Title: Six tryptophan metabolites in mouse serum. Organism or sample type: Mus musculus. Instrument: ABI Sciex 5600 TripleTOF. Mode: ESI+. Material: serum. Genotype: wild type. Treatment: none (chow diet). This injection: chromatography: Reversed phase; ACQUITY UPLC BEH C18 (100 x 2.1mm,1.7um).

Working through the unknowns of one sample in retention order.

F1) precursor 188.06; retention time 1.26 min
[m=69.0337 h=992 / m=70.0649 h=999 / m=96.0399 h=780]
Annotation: Reads as inorganic or metal-containing ion. A better scan would help confirm this. Estimated probability 0.78.

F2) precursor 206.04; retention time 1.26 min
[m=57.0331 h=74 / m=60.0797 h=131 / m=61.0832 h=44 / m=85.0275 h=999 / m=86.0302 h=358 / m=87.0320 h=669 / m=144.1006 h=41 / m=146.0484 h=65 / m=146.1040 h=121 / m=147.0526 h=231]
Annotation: Reads as inorganic or metal-containing ion. A better scan would help confirm this. Estimated probability 0.78.

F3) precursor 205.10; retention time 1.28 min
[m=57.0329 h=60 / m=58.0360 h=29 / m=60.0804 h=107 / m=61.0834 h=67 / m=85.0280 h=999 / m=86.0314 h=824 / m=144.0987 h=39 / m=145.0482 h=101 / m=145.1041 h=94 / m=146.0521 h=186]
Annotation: Reads as inorganic or metal-containing ion. A better scan would help confirm this. Estimated probability 0.78.

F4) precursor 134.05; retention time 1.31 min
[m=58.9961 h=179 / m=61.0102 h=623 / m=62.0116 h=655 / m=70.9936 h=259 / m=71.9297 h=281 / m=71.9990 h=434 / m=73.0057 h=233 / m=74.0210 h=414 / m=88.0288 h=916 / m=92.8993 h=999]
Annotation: Reads as inorganic or metal-containing ion. A better scan would help confirm this. Estimated probability 0.78.

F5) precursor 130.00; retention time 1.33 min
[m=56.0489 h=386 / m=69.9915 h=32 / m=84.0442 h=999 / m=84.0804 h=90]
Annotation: Reads as inorganic or metal-containing ion. A better scan would help confirm this. Estimated probability 0.78.

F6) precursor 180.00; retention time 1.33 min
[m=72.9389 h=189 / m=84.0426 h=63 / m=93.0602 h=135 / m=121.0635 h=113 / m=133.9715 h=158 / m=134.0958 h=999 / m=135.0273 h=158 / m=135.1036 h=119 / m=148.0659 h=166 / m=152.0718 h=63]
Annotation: Reads as inorganic or metal-containing ion. A better scan would help confirm this. Estimated probability 0.78.

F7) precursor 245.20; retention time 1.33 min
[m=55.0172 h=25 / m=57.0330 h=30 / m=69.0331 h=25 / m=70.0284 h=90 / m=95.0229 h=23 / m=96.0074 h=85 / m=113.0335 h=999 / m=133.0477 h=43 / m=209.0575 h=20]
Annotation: Reads as inorganic or metal-containing ion. A better scan would help confirm this. Estimated probability 0.78.

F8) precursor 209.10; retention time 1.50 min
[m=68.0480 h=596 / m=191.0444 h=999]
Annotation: Reads as inorganic or metal-containing ion. A better scan would help confirm this. Estimated probability 0.78.

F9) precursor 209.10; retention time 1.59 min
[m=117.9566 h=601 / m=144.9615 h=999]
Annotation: Reads as inorganic or metal-containing ion. A better scan would help confirm this. Estimated probability 0.78.

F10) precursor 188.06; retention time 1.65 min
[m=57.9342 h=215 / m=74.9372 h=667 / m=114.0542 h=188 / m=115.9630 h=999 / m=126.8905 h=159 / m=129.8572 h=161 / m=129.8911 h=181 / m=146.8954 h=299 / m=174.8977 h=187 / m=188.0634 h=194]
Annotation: Reads as inorganic or metal-containing ion. Estimated probability 0.80.

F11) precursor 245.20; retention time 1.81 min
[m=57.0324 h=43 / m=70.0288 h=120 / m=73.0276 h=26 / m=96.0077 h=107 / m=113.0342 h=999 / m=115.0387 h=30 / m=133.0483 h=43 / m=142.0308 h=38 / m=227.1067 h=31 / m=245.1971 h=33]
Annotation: Reads as inorganic or metal-containing ion. A better scan would help confirm this. Estimated probability 0.78.

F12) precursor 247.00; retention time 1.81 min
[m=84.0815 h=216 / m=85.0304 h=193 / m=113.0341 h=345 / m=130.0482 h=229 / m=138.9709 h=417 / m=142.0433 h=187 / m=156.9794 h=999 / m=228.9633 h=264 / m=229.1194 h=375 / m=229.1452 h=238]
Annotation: Reads as inorganic or metal-containing ion. A better scan would help confirm this. Estimated probability 0.78.

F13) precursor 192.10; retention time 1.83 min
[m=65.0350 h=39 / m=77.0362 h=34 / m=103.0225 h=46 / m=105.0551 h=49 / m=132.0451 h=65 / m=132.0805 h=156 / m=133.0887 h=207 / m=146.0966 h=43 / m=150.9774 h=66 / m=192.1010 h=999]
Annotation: Reads as inorganic or metal-containing ion. A better scan would help confirm this. Estimated probability 0.78. The spectrum may be mixed.

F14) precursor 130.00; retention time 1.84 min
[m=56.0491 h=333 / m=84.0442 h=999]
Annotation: Reads as inorganic or metal-containing ion. A better scan would help confirm this. Estimated probability 0.78.

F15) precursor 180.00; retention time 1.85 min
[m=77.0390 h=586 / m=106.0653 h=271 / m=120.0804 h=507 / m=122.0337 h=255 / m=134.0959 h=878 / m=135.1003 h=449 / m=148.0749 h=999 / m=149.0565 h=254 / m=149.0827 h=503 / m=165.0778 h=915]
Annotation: Reads as inorganic or metal-containing ion. A better scan would help confirm this. Estimated probability 0.78.

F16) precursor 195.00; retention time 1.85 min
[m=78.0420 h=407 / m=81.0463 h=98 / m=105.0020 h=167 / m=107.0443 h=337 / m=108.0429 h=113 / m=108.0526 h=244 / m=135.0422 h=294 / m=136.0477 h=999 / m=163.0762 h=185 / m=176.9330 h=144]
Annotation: Reads as inorganic or metal-containing ion. A better scan would help confirm this. Estimated probability 0.78.

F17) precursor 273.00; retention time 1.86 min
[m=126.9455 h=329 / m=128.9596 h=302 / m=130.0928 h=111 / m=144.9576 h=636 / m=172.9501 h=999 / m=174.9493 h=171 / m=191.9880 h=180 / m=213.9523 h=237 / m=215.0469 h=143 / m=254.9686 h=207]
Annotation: Reads as inorganic or metal-containing ion. Estimated probability 0.80. The spectrum may be mixed.

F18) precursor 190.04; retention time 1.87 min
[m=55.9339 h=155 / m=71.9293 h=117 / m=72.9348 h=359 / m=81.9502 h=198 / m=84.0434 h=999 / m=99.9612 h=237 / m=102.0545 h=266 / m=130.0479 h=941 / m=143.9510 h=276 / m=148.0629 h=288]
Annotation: Reads as inorganic or metal-containing ion. A better scan would help confirm this. Estimated probability 0.78.

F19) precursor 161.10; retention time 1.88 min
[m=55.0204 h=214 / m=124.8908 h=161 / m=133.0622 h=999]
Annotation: Reads as inorganic or metal-containing ion. A better scan would help confirm this. Estimated probability 0.78.

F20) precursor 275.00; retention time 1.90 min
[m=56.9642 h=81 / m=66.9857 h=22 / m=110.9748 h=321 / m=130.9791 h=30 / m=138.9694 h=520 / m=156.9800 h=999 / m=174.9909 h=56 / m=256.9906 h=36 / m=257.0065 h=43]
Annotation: Reads as inorganic or metal-containing ion. Estimated probability 0.80.

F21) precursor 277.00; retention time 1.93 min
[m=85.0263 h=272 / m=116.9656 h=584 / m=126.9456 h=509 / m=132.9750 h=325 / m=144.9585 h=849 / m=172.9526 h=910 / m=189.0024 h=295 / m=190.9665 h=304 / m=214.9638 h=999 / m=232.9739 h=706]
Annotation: Reads as inorganic or metal-containing ion. Estimated probability 0.80. The spectrum may be mixed.

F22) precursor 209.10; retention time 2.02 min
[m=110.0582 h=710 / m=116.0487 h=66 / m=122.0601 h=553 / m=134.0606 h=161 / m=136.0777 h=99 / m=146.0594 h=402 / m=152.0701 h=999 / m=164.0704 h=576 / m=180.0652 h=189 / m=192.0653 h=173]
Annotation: Reads as inorganic or metal-containing ion. A better scan would help confirm this. Estimated probability 0.78.

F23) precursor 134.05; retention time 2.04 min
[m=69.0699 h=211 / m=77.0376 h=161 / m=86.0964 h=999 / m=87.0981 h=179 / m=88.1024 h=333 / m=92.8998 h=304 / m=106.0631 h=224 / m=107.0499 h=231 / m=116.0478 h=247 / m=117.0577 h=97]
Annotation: Reads as inorganic or metal-containing ion. A better scan would help confirm this. Estimated probability 0.78.

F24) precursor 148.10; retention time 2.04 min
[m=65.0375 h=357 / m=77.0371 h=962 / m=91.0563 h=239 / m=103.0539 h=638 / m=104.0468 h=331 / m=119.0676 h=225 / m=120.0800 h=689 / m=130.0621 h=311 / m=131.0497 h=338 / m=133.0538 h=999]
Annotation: Reads as inorganic or metal-containing ion. A better scan would help confirm this. Estimated probability 0.78.

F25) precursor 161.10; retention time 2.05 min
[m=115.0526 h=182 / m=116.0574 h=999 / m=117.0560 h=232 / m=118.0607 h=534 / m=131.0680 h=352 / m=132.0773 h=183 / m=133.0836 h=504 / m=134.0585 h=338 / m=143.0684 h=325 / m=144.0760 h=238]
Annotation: Reads as inorganic or metal-containing ion. A better scan would help confirm this. Estimated probability 0.78.

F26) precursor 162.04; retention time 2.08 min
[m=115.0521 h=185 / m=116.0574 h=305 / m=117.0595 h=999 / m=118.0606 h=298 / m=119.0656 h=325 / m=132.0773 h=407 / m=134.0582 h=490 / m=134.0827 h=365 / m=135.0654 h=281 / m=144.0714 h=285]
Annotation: Unassigned. The spectrum may be mixed.

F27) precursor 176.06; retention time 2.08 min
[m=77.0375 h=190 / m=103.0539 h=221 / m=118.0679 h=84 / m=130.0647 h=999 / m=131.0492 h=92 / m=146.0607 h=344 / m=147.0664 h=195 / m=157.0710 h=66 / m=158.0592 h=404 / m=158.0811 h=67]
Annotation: Reads as inorganic or metal-containing ion. A better scan would help confirm this. Estimated probability 0.78.

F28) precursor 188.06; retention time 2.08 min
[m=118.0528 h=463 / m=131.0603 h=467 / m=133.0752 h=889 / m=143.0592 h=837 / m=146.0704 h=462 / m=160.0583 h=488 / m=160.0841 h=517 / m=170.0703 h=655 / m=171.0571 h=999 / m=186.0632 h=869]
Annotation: Reads as inorganic or metal-containing ion. A better scan would help confirm this. Estimated probability 0.78.

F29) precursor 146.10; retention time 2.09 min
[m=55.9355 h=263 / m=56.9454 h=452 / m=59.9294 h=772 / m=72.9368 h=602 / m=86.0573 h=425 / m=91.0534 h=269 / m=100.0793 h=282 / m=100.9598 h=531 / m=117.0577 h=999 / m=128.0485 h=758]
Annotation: Reads as inorganic or metal-containing ion. A better scan would help confirm this. Estimated probability 0.78.

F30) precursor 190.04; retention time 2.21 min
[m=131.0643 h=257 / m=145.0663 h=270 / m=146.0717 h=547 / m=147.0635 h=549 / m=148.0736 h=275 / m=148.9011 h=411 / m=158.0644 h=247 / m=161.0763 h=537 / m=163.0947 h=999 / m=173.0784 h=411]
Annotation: Reads as inorganic or metal-containing ion. A better scan would help confirm this. Estimated probability 0.78.

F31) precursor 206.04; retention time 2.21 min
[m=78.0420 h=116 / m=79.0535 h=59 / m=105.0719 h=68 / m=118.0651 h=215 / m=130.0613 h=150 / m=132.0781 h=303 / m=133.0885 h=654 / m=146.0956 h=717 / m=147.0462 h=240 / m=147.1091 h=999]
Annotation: Reads as inorganic or metal-containing ion. A better scan would help confirm this. Estimated probability 0.78.

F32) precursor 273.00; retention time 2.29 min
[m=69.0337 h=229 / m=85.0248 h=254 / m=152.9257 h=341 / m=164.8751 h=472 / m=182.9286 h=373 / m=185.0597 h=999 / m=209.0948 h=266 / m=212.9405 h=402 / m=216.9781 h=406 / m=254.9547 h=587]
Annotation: Reads as inorganic or metal-containing ion. A better scan would help confirm this. Estimated probability 0.78.

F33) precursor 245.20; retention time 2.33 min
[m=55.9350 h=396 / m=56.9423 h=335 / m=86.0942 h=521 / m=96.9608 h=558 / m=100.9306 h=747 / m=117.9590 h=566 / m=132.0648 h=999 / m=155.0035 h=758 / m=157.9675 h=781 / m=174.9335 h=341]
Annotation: Reads as inorganic or metal-containing ion. A better scan would help confirm this. Estimated probability 0.78.

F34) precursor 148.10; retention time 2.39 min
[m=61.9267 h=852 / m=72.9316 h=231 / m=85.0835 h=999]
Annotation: Reads as inorganic or metal-containing ion. A better scan would help confirm this. Estimated probability 0.78.
